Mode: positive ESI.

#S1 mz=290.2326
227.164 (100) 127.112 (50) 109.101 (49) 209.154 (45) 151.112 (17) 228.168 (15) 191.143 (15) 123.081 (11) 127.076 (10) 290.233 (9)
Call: Ion C15H32NO4+, likely [M+NH4]+ of C15H28O4; structure open. Confidence 0.84. Retention time: 2.8 min.
Fragment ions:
  m/z 109.101 C8H13+
  m/z 123.081 C8H11O+
  m/z 127.076 C7H11O2+
  m/z 127.112 C8H15O+
  m/z 151.112 C10H15O+
  m/z 191.143 C13H19O+ (C2H13NO3 lost)
  m/z 209.154 C13H21O2+ (C2H11NO2 lost)
  m/z 227.164 C13H23O3+ (C2H9NO lost)
  m/z 290.233 C15H32NO4+ (precursor)

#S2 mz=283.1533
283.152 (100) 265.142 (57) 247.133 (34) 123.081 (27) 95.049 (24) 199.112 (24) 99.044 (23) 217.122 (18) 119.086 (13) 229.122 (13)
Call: Neutral losses: H2O to 265.142, 2 H2O to 247.133, 3 H2O to 229.122. By mass alone: 123.081 C8H11O+, 119.086 C9H11+, 99.044 C5H7O2+, 95.049 C6H7O+. Retention time: 2.5 min.

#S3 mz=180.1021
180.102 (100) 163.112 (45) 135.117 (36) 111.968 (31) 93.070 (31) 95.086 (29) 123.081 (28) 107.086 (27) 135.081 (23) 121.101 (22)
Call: The ion is C10H14NO2+. May be an in-source fragment. Confidence 0.99. Retention time: 3.5 min.
Fragment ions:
  m/z 93.070 C7H9+ (C3H5NO2 lost)
  m/z 95.086 C7H11+ (C3H3NO2 lost)
  m/z 107.086 C8H11+ (C2H3NO2 lost)
  m/z 121.101 C9H13+ (CHNO2 lost)
  m/z 123.081 C8H11O+ (C2H3NO lost)
  m/z 135.081 C9H11O+ (CH3NO lost)
  m/z 180.102 C10H14NO2+ (precursor)

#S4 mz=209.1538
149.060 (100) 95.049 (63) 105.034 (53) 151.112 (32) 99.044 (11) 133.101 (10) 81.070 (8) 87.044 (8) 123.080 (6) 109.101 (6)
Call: Ion formula probably C13H21O2+. Confidence 0.66. Retention time: 4.2 min.
Fragment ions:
  m/z 81.070 C6H9+
  m/z 87.044 C4H7O2+
  m/z 95.049 C6H7O+
  m/z 99.044 C5H7O2+
  m/z 105.034 C7H5O+
  m/z 109.101 C8H13+
  m/z 123.080 C8H11O+ (C5H10O lost)
  m/z 133.101 C10H13+ (C3H8O2 lost)
  m/z 151.112 C10H15O+ (C3H6O lost)

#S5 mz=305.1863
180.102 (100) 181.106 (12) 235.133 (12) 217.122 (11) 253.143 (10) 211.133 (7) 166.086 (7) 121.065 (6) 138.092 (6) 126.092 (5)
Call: The ion is C17H25N2O3+. A better scan would help confirm this. Confidence 0.95. Retention time: 3.0 min.
Fragment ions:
  m/z 121.065 C8H9O+
  m/z 126.092 C7H12NO+
  m/z 138.092 C8H12NO+
  m/z 166.086 C9H12NO2+
  m/z 180.102 C10H14NO2+
  m/z 211.133 C12H19O3+ (C5H6N2 lost)
  m/z 217.122 C14H17O2+ (C3H8N2O lost)
  m/z 235.133 C14H19O3+ (C3H6N2 lost)

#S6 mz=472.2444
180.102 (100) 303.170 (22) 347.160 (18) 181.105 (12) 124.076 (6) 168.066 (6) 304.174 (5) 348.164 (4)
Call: Ranked ion formulas (unconfirmed): C25H34N3O6+ (score 0.52, explains 87%). Top candidate: [M+H]+ of C25H33N3O6. Assuming C25H34N3O6+: fragment formulas: 347.160 C18H23N2O5+, 303.170 C17H23N2O3+, 180.102 C10H14NO2+, 168.066 C8H10NO3+, 124.076 C7H10NO+. Retention time: 3.4 min.

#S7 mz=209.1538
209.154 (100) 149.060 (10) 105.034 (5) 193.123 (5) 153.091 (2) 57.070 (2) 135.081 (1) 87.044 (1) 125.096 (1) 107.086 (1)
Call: Ion formula probably C13H21O2+. Confidence 0.67. Retention time: 4.5 min.
Fragment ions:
  m/z 57.070 C4H9+
  m/z 87.044 C4H7O2+
  m/z 105.034 C7H5O+
  m/z 107.086 C8H11+
  m/z 125.096 C8H13O+ (C5H8O lost)
  m/z 135.081 C9H11O+ (C4H10O lost)
  m/z 153.091 C9H13O2+ (C4H8 lost)
  m/z 193.123 C12H17O2+ (CH4 lost)
  m/z 209.154 C13H21O2+ (precursor)

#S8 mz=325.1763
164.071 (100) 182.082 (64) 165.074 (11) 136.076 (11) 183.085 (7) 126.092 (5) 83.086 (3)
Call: Ion formula probably C16H25N2O5+. The call may need more than this one scan. Confidence 0.68. Retention time: 2.9 min.
Fragment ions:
  m/z 126.092 C7H12NO+
  m/z 136.076 C8H10NO+
  m/z 164.071 C9H10NO2+
  m/z 182.082 C9H12NO3+

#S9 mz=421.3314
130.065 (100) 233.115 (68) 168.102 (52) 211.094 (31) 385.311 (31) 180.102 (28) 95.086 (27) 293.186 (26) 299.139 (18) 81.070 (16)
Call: Ion formula probably C26H45O4+. Much of the strong signal is not assigned to this ion. Retention time: 4.3 min.

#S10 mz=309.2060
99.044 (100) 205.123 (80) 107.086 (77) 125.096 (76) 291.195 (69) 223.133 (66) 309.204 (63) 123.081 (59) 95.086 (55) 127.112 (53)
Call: Neutral losses: H2O to 291.195. By mass alone: 127.112 C8H15O+, 125.096 C8H13O+, 123.081 C8H11O+, 107.086 C8H11+, 99.044 C5H7O2+, 95.086 C7H11+. Retention time: 3.8 min.

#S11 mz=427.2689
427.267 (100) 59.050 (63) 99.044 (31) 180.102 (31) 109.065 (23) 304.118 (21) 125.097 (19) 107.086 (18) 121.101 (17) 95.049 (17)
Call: By mass alone: 125.097 C8H13O+, 121.101 C9H13+, 109.065 C7H9O+, 107.086 C8H11+, 99.044 C5H7O2+, 95.049 C6H7O+, 59.050 C3H7O+. Retention time: 3.7 min.

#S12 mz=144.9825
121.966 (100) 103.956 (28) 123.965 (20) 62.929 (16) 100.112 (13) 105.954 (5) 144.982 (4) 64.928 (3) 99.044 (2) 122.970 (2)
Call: Reads as inorganic or metal-containing ion. Confidence 0.80. Retention time: 4.4 min.

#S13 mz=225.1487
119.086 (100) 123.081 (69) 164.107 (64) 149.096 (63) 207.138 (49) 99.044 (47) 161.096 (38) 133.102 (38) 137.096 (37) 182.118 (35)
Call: Ion C13H21O3+, likely [M+H]+ of C13H20O3; structure open. Confidence 0.80. Retention time: 2.7 min.
Fragment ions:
  m/z 99.044 C5H7O2+
  m/z 119.086 C9H11+
  m/z 123.081 C8H11O+
  m/z 133.102 C10H13+ (C3H8O3 lost)
  m/z 137.096 C9H13O+ (C4H8O2 lost)
  m/z 149.096 C10H13O+ (C3H8O2 lost)
  m/z 161.096 C11H13O+ (C2H8O2 lost)
  m/z 207.138 C13H19O2+ (H2O lost)

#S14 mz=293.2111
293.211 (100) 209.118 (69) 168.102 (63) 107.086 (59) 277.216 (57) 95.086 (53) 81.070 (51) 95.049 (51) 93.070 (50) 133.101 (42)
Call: Ion C18H29O3+, likely [M+H]+ of C18H28O3; structure open. Confidence 0.81. Retention time: 4.1 min.
Fragment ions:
  m/z 81.070 C6H9+
  m/z 93.070 C7H9+
  m/z 95.049 C6H7O+
  m/z 95.086 C7H11+
  m/z 107.086 C8H11+
  m/z 133.101 C10H13+
  m/z 209.118 C12H17O3+ (C6H12 lost)
  m/z 293.211 C18H29O3+ (precursor)

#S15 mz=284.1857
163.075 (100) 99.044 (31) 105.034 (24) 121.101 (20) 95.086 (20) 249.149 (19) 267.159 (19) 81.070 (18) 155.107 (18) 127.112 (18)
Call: Ion C15H26NO4+, likely [M+NH4]+ of C15H22O4; structure open. Class: Benzene and substituted derivatives. Confidence 0.93. Retention time: 3.8 min.
Fragment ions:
  m/z 81.070 C6H9+
  m/z 95.086 C7H11+
  m/z 99.044 C5H7O2+
  m/z 105.034 C7H5O+
  m/z 121.101 C9H13+
  m/z 127.112 C8H15O+
  m/z 155.107 C9H15O2+
  m/z 249.149 C15H21O3+ (H2O + NH3 lost)
  m/z 267.159 C15H23O4+ (NH3 lost)

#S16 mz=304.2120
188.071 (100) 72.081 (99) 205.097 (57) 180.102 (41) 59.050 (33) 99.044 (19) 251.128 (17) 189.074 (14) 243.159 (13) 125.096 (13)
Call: The ion is C15H30NO5+. A better scan would help confirm this. Retention time: 2.7 min.

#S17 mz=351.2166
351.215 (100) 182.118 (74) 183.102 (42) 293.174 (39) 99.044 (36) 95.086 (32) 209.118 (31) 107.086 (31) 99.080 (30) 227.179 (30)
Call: By mass alone: 107.086 C8H11+, 99.080 C6H11O+, 99.044 C5H7O2+, 95.086 C7H11+. Retention time: 3.7 min.

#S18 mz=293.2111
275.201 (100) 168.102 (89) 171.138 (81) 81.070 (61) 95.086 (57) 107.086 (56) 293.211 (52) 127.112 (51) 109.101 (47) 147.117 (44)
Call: Ion C18H29O3+, likely [M+H]+ of C18H28O3; structure open. Confidence 0.72. Retention time: 4.3 min.
Fragment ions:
  m/z 81.070 C6H9+
  m/z 95.086 C7H11+
  m/z 107.086 C8H11+
  m/z 109.101 C8H13+
  m/z 127.112 C8H15O+
  m/z 147.117 C11H15+
  m/z 171.138 C10H19O2+
  m/z 275.201 C18H27O2+ (H2O lost)
  m/z 293.211 C18H29O3+ (precursor)

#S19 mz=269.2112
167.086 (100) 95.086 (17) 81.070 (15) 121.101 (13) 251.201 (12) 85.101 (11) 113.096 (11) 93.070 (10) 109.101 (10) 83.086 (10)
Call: The ion is C16H29O3+. Much of the strong signal is not assigned to this ion. Retention time: 4.4 min.

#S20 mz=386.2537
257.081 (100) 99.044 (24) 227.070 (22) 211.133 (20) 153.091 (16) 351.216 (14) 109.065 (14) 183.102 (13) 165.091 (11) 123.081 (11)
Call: Ion formula probably C20H36NO6+. Confidence 0.56. Retention time: 3.5 min.
Fragment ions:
  m/z 99.044 C5H7O2+
  m/z 109.065 C7H9O+
  m/z 123.081 C8H11O+
  m/z 153.091 C9H13O2+
  m/z 165.091 C10H13O2+
  m/z 183.102 C10H15O3+
  m/z 211.133 C12H19O3+
  m/z 351.216 C20H31O5+ (H2O + NH3 lost)

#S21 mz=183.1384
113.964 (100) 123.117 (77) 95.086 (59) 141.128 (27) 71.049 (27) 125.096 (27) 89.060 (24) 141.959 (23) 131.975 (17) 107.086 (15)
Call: Ion C11H19O2+, likely [M+H]+ of C11H18O2; structure open. Confidence 0.86. Retention time: 2.9 min.
Fragment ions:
  m/z 71.049 C4H7O+
  m/z 95.086 C7H11+ (C4H8O2 lost)
  m/z 107.086 C8H11+ (C3H8O2 lost)
  m/z 123.117 C9H15+ (C2H4O2 lost)
  m/z 125.096 C8H13O+ (C3H6O lost)
  m/z 141.128 C9H17O+ (C2H2O lost)

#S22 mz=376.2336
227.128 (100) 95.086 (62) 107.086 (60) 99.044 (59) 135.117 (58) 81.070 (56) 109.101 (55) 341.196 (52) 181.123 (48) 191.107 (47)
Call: Ion C18H34NO7+, likely [M+NH4]+ of C18H30O7; structure open. A better scan would help confirm this. Confidence 0.80. Retention time: 4.0 min.
Fragment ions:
  m/z 81.070 C6H9+
  m/z 95.086 C7H11+
  m/z 99.044 C5H7O2+
  m/z 107.086 C8H11+
  m/z 109.101 C8H13+
  m/z 135.117 C10H15+
  m/z 181.123 C11H17O2+
  m/z 191.107 C12H15O2+
  m/z 227.128 C12H19O4+
  m/z 341.196 C18H29O6+ (H2O + NH3 lost)

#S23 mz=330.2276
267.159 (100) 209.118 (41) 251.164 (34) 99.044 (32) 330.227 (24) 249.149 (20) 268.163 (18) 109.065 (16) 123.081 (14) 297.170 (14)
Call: Ion C17H32NO5+, likely [M+NH4]+ of C17H28O5; structure open. Confidence 0.83. Retention time: 3.0 min.
Possible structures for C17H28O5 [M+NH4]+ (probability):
  Arteether, CCOC1OC2OC3(C)CCC4C(C)CCC(C1C)C24OO3: 22%
  none of these: 78%
Fragment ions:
  m/z 99.044 C5H7O2+
  m/z 109.065 C7H9O+
  m/z 123.081 C8H11O+
  m/z 249.149 C15H21O3+ (C2H11NO2 lost)
  m/z 251.164 C15H23O3+ (C2H9NO2 lost)
  m/z 267.159 C15H23O4+ (C2H9NO lost)
  m/z 330.227 C17H32NO5+ (precursor)

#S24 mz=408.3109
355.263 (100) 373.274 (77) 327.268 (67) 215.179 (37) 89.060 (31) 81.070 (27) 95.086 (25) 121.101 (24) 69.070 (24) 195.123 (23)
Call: Likely 12-Ketolithocholic acid, CC(CCC(=O)O)C1CCC2C3CCC4CC(O)CCC4(C)C3CC(=O)C12C or a close isomer (C24H38O4, [M+NH4]+). Class: Steroids and steroid derivatives. Confidence 0.75. Retention time: 4.4 min.
Possible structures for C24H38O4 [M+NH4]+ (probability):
  12-Ketolithocholic acid, CC(CCC(=O)O)C1CCC2C3CCC4CC(O)CCC4(C)C3CC(=O)C12C: 9%
  3a,7k-chenodeoxy-cholic-acid, CC(CCC(=O)O)C1CCC2C3C(=O)CC4CC(O)CCC4(C)C3CCC12C: 4%
  none of these: 87%
Fragment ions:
  m/z 69.070 C5H9+
  m/z 81.070 C6H9+
  m/z 95.086 C7H11+
  m/z 121.101 C9H13+
  m/z 215.179 C16H23+
  m/z 327.268 C23H35O+ (CH7NO3 lost)
  m/z 355.263 C24H35O2+ (2 H2O + NH3 lost)
  m/z 373.274 C24H37O3+ (H2O + NH3 lost)

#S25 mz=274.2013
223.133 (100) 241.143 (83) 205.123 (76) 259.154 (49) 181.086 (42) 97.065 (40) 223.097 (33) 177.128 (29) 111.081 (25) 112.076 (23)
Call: Ion formula probably C14H28NO4+. A better scan would help confirm this. Much of the strong signal is not assigned to this ion. Retention time: 2.5 min.

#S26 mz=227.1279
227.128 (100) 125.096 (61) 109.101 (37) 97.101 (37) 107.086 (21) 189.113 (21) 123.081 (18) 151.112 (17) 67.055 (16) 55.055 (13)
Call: Ion C12H19O4+, likely [M+H]+ of C12H18O4; structure open. Confidence 0.74. Retention time: 2.9 min.
Fragment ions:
  m/z 55.055 C4H7+
  m/z 67.055 C5H7+
  m/z 97.101 C7H13+
  m/z 107.086 C8H11+
  m/z 109.101 C8H13+
  m/z 123.081 C8H11O+
  m/z 125.096 C8H13O+
  m/z 151.112 C10H15O+ (C2H4O3 lost)
  m/z 189.113 C9H17O4+ (C3H2 lost)
  m/z 227.128 C12H19O4+ (precursor)

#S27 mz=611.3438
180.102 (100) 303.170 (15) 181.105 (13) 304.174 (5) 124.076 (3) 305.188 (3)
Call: Ion formula probably C33H47N4O7+. Class: Tetrapyrroles and derivatives. Confidence 0.88. Retention time: 3.7 min.
Fragment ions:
  m/z 180.102 C10H14NO2+
  m/z 303.170 C17H23N2O3+

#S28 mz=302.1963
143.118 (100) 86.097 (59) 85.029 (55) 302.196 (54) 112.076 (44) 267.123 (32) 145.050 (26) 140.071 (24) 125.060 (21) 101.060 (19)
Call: Ion formula probably C15H28NO5+. A better scan would help confirm this. Confidence 0.77. Retention time: 2.5 min.
Fragment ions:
  m/z 85.029 C4H5O2+
  m/z 86.097 C5H12N+
  m/z 101.060 C5H9O2+
  m/z 112.076 C6H10NO+
  m/z 125.060 C7H9O2+
  m/z 140.071 C7H10NO2+
  m/z 145.050 C6H9O4+
  m/z 302.196 C15H28NO5+ (precursor)

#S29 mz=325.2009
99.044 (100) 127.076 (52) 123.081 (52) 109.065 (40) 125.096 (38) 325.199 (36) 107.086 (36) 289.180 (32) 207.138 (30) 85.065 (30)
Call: The ion is C18H29O5+. A better scan would help confirm this. Confidence 0.97. Retention time: 3.3 min.
Fragment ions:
  m/z 85.065 C5H9O+
  m/z 99.044 C5H7O2+
  m/z 107.086 C8H11+
  m/z 109.065 C7H9O+
  m/z 123.081 C8H11O+
  m/z 125.096 C8H13O+
  m/z 127.076 C7H11O2+
  m/z 207.138 C13H19O2+
  m/z 289.180 C18H25O3+ (2 H2O lost)
  m/z 325.199 C18H29O5+ (precursor)

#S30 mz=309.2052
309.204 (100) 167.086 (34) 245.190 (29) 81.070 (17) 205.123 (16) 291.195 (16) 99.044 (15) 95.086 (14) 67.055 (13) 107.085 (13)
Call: Neutral losses: H2O to 291.195, CH2O2 + H2O to 245.190. Ranked ion formulas (unconfirmed): C18H29O4+ (score 0.84, explains 95%). Assuming C18H29O4+: assigned ions: 291.195 C18H27O3+, 245.190 C17H25O+, 205.123 C13H17O2+, 167.086 C13H11+, 107.085 C8H11+, 99.044 C5H7O2+, 95.086 C7H11+, 81.070 C6H9+, 67.055 C5H7+. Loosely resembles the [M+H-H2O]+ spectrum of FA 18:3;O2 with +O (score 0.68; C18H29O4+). Retention time: 4.4 min.

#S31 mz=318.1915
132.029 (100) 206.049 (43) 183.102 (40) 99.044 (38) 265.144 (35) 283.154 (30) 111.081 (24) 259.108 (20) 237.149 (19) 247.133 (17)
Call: Ion formula probably C15H28NO6+. A better scan would help confirm this. Confidence 0.89. Retention time: 2.7 min.
Fragment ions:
  m/z 99.044 C5H7O2+
  m/z 111.081 C7H11O+
  m/z 183.102 C10H15O3+
  m/z 237.149 C14H21O3+ (CH7NO3 lost)
  m/z 247.133 C15H19O3+ (H9NO3 lost)
  m/z 265.144 C15H21O4+ (2 H2O + NH3 lost)
  m/z 283.154 C15H23O5+ (H2O + NH3 lost)

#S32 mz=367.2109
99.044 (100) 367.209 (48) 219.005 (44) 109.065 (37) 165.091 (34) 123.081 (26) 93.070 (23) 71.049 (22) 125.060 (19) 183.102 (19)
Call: Ion formula probably C18H32NaO6+. Confidence 0.64. Retention time: 3.5 min.
Fragment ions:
  m/z 71.049 C4H7O+
  m/z 93.070 C7H9+
  m/z 99.044 C5H7O2+
  m/z 109.065 C7H9O+
  m/z 123.081 C8H11O+
  m/z 125.060 C7H9O2+
  m/z 165.091 C10H13O2+
  m/z 183.102 C10H15O3+
  m/z 367.209 C18H32NaO6+ (precursor)

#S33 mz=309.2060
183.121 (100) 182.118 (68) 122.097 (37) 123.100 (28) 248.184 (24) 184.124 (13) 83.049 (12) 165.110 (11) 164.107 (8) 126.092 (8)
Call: The ion is C18H29O4+. A better scan would help confirm this. Much of the strong signal is not assigned to this ion. Retention time: 3.6 min.

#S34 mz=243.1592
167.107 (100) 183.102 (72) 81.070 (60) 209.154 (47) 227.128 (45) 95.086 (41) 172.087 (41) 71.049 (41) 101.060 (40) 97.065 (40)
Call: Ion C13H23O4+, likely [M+H]+ of C13H22O4; structure open. Confidence 0.85. Retention time: 3.0 min.
Fragment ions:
  m/z 71.049 C4H7O+
  m/z 81.070 C6H9+
  m/z 95.086 C7H11+
  m/z 97.065 C6H9O+
  m/z 101.060 C5H9O2+
  m/z 167.107 C10H15O2+ (C3H8O2 lost)
  m/z 183.102 C10H15O3+ (C3H8O lost)
  m/z 227.128 C12H19O4+ (CH4 lost)

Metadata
Source: Homo sapiens
Instrument: Q Exactive
Study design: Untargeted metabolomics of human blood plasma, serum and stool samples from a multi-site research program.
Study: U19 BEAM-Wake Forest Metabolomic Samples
Tags: Serum, Plasma, Fecal
